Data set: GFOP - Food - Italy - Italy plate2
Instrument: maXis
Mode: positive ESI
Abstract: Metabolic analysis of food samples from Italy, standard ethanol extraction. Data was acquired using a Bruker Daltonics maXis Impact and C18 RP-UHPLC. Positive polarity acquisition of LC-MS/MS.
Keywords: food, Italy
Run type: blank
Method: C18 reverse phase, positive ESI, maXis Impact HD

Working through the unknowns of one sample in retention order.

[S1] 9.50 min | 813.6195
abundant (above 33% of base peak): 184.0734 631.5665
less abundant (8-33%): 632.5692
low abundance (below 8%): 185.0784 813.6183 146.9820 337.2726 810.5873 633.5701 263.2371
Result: Ion formula probably C46H87NO8P+.

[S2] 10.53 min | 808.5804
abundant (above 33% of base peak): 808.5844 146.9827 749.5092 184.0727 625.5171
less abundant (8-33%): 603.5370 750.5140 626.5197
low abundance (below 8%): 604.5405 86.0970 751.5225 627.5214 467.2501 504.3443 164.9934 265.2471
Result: Composition C44H84NNaO8P+; not identified further. Likely class: Glycerophospholipids. This scan alone may not settle the call.
Peaks: m/z 808.5844 C44H84NNaO8P+ (precursor); m/z 751.5225 C41H77NaO8P+ (loss of C3H7N); m/z 749.5092 C41H75NaO8P+ (loss of C3H9N); m/z 467.2501 C23H41NaO6P+; m/z 146.9827 C2H5NaO4P+; m/z 86.0970 C5H12N+

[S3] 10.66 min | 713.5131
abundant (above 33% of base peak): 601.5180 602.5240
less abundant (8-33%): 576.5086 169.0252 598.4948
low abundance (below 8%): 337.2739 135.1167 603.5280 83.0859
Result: [M+H]+ of C40H73O8P; a weak lead is CCCCCCC=CCC=CCCCCCCCC(=O)OC(COC(=O)CCCCCCCC=CCCCCCCC)COP(=O)(O)OC or something close to it. Likely class: Glycerophospholipids.
Candidates for C40H73O8P [M+H]+, with the chance of each: CCCCCC=CCC=CCCCCCCCC(=O)OC(COC(=O)CCCCCCCC=CCCCCCCCC)COP(=O)(O)OC, p=10%; CCCCCC=CCC=CCCCCCCCCCC(=O)OC(COC(=O)CCCCCCCC=CCCCCCC)COP(=O)(O)OC, p=7%; CCCCCCC=CCC=CCCCCCCCC(=O)OC(COC(=O)CCCCCCCC=CCCCCCCC)COP(=O)(O)OC, p=5%; CCCCC=CCC=CCCCCCCCC(=O)OC(COC(=O)CCCCCCCC=CCCCCCCCCC)COP(=O)(O)OC, p=4%; CCCC=CCC=CCCCCCCCC(=O)OC(COC(=O)CCCCCCCCCC=CCCCCCCCC)COP(=O)(O)OC, p=4%; none of these, p=70%
Peaks: m/z 601.5180 C39H69O4+; m/z 576.5086 C37H68O4+•; m/z 337.2739 C21H37O3+; m/z 169.0252 C4H10O5P+; m/z 135.1167 C10H15+; m/z 83.0859 C6H11+

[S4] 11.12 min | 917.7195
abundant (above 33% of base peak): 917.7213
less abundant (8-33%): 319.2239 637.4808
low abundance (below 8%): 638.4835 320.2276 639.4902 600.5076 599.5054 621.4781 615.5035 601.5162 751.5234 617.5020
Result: Ion formula probably C57H98NaO7+.
Peaks: m/z 917.7213 C57H98NaO7+ (precursor); m/z 599.5054 C39H67O4+; m/z 319.2239 C18H32NaO3+

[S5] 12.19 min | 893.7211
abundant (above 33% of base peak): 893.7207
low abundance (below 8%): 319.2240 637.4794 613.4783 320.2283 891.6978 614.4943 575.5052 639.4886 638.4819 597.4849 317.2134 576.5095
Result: Ion formula probably C55H98NaO7+.
Peaks: m/z 893.7207 C55H98NaO7+ (precursor); m/z 637.4794 C39H66NaO5+; m/z 575.5052 C37H67O4+; m/z 319.2240 C18H32NaO3+

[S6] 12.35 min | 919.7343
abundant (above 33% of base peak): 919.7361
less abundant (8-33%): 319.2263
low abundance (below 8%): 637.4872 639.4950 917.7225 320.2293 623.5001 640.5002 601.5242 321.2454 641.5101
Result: C57H100NaO7+; most likely C57H100O7 as [M+Na]+. No structure assigned. Likely class: Glycerolipids.

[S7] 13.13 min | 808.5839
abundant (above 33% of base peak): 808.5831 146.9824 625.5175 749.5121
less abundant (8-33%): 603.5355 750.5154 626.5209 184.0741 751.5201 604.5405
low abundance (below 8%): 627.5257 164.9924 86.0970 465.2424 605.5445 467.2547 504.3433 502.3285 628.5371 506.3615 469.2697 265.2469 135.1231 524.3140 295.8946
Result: C44H84NNaO8P+; most likely C44H84NO8P as [M+Na]+. No structure assigned. Likely class: Glycerophospholipids.
Peaks: m/z 749.5121 C41H75NaO8P+ (loss of C3H9N); m/z 164.9924 C2H7NaO5P+; m/z 146.9824 C2H5NaO4P+; m/z 86.0970 C5H12N+
